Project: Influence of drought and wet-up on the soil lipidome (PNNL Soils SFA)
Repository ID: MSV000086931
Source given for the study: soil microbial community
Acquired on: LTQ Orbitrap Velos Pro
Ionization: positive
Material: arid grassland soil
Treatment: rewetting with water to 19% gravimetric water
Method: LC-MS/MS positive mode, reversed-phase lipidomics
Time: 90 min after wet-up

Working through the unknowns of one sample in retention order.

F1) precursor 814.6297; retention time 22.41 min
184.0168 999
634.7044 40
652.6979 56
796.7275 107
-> Tentative composition C46H89NO8P+.

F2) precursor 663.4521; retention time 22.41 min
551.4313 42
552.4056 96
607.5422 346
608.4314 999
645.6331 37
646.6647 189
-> [M+H]+ of C42H63O4P; best candidate, uncertain: Tris(2,4-di-tert-butylphenyl)phosphate, CC(C)(C)c1ccc(OP(=O)(Oc2ccc(C(C)(C)C)cc2C(C)(C)C)Oc2ccc(C(C)(C)C)cc2C(C)(C)C)c(C(C)(C)C)c1. This scan alone may not settle the call. (p = 0.55).
Peaks: 608.4314 C39H61O3P+•
Ranked candidates for C42H63O4P [M+H]+: Tris(2,4-di-tert-butylphenyl)phosphate, CC(C)(C)c1ccc(OP(=O)(Oc2ccc(C(C)(C)C)cc2C(C)(C)C)Oc2ccc(C(C)(C)C)cc2C(C)(C)C)c(C(C)(C)C)c1, p=55% | none of these, p=45%

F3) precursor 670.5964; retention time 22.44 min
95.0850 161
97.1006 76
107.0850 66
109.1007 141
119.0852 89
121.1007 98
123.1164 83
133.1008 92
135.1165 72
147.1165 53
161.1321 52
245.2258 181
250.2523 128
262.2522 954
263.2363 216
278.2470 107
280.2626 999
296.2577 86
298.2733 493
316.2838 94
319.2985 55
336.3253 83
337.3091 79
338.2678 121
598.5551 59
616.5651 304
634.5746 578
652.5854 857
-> A weak lead: Cer 40:1;O5, C40H79NO6, [M+H]+. (p = 0.86).
Peaks: 652.5854 C40H78NO5+ loss of H2O | 634.5746 C40H76NO4+ loss of 2 H2O | 616.5651 C40H74NO3+ loss of 3 H2O | 598.5551 C40H72NO2+ loss of H8O4 | 338.2678 C20H36NO3+ | 337.3091 C22H41O2+ | 336.3253 C22H42NO+ | 319.2985 C22H39O+ | 316.2838 C18H38NO3+ | 298.2733 C18H36NO2+ | 296.2577 C18H34NO2+ | 280.2626 C18H34NO+ | 278.2470 C18H32NO+ | 263.2363 C18H31O+ | 262.2522 C18H32N+ | 250.2523 C17H32N+ | 245.2258 C18H29+ | 161.1321 C12H17+ | 147.1165 C11H15+ | 135.1165 C10H15+ | 133.1008 C10H13+ | 123.1164 C9H15+ | 121.1007 C9H13+ | 119.0852 C9H11+ | 109.1007 C8H13+ | 107.0850 C8H11+ | 97.1006 C7H13+ | 95.0850 C7H11+

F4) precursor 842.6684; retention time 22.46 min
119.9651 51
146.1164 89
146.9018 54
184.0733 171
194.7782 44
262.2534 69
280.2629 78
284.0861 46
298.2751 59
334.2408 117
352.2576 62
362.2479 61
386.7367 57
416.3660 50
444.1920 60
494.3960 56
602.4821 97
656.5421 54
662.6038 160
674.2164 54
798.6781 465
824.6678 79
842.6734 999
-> Mass differences fit CO2 to 798.6781, C6H12O6 to 662.6038.

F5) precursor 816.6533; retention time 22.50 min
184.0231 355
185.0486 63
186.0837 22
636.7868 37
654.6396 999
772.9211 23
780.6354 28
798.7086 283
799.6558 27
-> Likely formula C46H89NO10 ([M+H]+, ion C46H90NO10+). This scan alone may not settle the call. (p = 0.81).
Peaks: 654.6396 C41H84NO4+ | 184.0231 C7H6NO5+

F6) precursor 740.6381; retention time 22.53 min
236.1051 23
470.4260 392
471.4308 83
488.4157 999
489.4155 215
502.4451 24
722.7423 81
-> Composition C44H86NO7+; not identified further. This scan alone may not settle the call. Much of the strong signal is not assigned to this ion.

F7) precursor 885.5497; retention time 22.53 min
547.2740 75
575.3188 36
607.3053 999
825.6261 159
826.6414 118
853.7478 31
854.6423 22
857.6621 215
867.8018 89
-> Tentatively Pheophytin-b, C=Cc1c(C)c2cc3nc(c4c5[nH]c(cc6nc(cc1[nH]2)C(C=O)=C6CC)c(C)c5C(=O)C4C(=O)OC)C(CCC(=O)OCC=C(C)CCCC(C)CCCC(C)CCCC(C)C)C3C or a related isomer (C55H72N4O6, [M+H]+). This scan alone may not settle the call. (p = 0.61).
Peaks: 607.3053 C39H43O6+
Ranked candidates for C55H72N4O6 [M+H]+: Pheophytin-b, C=Cc1c(C)c2cc3nc(c4c5[nH]c(cc6nc(cc1[nH]2)C(C=O)=C6CC)c(C)c5C(=O)C4C(=O)OC)C(CCC(=O)OCC=C(C)CCCC(C)CCCC(C)CCCC(C)C)C3C, p=61% | none of these, p=39%

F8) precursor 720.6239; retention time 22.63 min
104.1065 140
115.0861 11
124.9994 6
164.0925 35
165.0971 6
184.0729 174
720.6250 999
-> A weak lead: LPC O-33:0, C41H86NO6P, [M+H]+. (p = 0.81).
Peaks: 720.6250 C41H87NO6P+ (precursor) | 184.0729 C5H15NO4P+ | 104.1065 C5H14NO+

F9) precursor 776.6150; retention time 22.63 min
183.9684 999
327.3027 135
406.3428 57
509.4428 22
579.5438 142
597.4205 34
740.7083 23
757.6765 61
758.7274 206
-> Tentative composition C43H87NO8P+. This scan alone may not settle the call. Much of the strong signal is not assigned to this ion.

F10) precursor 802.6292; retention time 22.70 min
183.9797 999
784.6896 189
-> Probably PE 40:1, C45H88NO8P, as [M+H]+. This scan alone may not settle the call. (p = 0.74)

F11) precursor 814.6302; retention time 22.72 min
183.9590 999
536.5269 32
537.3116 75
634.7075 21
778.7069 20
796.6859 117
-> Tentative composition C46H89NO8P+. This scan alone may not settle the call. Much of the strong signal is not assigned to this ion.

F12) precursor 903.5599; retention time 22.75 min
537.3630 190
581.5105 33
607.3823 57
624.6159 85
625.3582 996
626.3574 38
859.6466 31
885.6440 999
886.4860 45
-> Tentative composition C55H75N4O7+. This scan alone may not settle the call. (p = 0.73).
Peaks: 625.3582 C34H49N4O7+ | 607.3823 C35H51N4O5+ | 537.3630 C28H49N4O6+

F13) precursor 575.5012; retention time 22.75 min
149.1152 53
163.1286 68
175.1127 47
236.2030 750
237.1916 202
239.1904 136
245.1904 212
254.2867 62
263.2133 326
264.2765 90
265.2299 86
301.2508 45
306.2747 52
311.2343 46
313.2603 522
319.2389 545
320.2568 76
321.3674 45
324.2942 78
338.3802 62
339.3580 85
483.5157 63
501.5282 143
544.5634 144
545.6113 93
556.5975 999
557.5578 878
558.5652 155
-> Composition C37H67O4+; not identified further. This scan alone may not settle the call. Much of the strong signal is not assigned to this ion.

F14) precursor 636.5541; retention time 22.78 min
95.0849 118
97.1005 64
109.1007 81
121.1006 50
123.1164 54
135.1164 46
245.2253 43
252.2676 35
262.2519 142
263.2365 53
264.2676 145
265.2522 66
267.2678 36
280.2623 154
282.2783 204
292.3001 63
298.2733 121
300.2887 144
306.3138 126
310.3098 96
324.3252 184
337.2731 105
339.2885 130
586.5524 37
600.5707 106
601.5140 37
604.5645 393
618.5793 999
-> Composition C39H74NO5+; not identified further. (p = 0.99).
Peaks: 339.2885 C21H39O3+ | 337.2731 C21H37O3+ | 324.3252 C21H42NO+ | 310.3098 C20H40NO+ | 306.3138 C21H40N+ | 300.2887 C18H38NO2+ | 298.2733 C18H36NO2+ | 292.3001 C20H38N+ | 282.2783 C18H36NO+ | 280.2623 C18H34NO+ | 265.2522 C18H33O+ | 264.2676 C18H34N+ | 263.2365 C18H31O+ | 262.2519 C18H32N+ | 245.2253 C18H29+ | 135.1164 C10H15+ | 123.1164 C9H15+ | 121.1006 C9H13+ | 109.1007 C8H13+ | 97.1005 C7H13+ | 95.0849 C7H11+

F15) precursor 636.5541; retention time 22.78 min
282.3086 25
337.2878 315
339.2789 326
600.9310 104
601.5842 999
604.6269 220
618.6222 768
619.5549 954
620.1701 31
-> Tentative composition C39H74NO5+.

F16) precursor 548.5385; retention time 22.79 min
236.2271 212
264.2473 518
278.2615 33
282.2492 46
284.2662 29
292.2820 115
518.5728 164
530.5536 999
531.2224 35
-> Tentative composition C36H70NO2+. This scan alone may not settle the call. Much of the strong signal is not assigned to this ion.

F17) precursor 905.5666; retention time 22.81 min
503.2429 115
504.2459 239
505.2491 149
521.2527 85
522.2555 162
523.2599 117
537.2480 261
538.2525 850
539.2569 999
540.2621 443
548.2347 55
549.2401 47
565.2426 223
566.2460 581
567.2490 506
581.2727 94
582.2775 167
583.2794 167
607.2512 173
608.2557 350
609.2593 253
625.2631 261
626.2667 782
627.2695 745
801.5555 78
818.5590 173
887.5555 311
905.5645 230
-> Tentatively C=Cc1c(C)c2cc3nc(c4c5nc(cc6[nH]c(cc1[nH]2)c(C)c6CC)C(C)=C5C(=O)OC4(O)C(=O)OC)C(CCC(=O)OCC=C(C)CCCC(C)CCCC(C)CCCC(C)C)C3C or a related isomer (C55H74N4O7, [M+H]+). What was isolated is the M+2 isotope of that ion. (p = 0.57)

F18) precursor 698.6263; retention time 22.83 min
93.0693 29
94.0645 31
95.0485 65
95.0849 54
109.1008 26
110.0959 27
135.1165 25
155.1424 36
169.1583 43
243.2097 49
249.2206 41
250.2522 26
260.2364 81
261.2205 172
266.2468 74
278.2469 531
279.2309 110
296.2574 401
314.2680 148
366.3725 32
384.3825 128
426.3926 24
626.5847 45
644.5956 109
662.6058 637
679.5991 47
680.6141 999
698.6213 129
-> Likely formula C42H83NO6 ([M+H]+, ion C42H84NO6+). (p = 0.99).
Peaks: 698.6213 C42H84NO6+ (precursor) | 680.6141 C42H82NO5+ loss of H2O | 662.6058 C42H80NO4+ loss of 2 H2O | 644.5956 C42H78NO3+ loss of 3 H2O | 626.5847 C42H76NO2+ loss of H8O4 | 384.3825 C24H50NO2+ | 314.2680 C18H36NO3+ | 296.2574 C18H34NO2+ | 279.2309 C18H31O2+ | 278.2469 C18H32NO+ | 266.2468 C17H32NO+ | 261.2205 C18H29O+ | 260.2364 C18H30N+ | 249.2206 C17H29O+ | 243.2097 C18H27+ | 169.1583 C11H21O+ | 95.0849 C7H11+ | 95.0485 C6H7O+

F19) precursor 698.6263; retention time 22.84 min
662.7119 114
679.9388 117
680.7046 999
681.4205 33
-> Tentative composition C42H84NO6+. Another ion of the same compound would help confirm this. Much of the strong signal is not assigned to this ion.
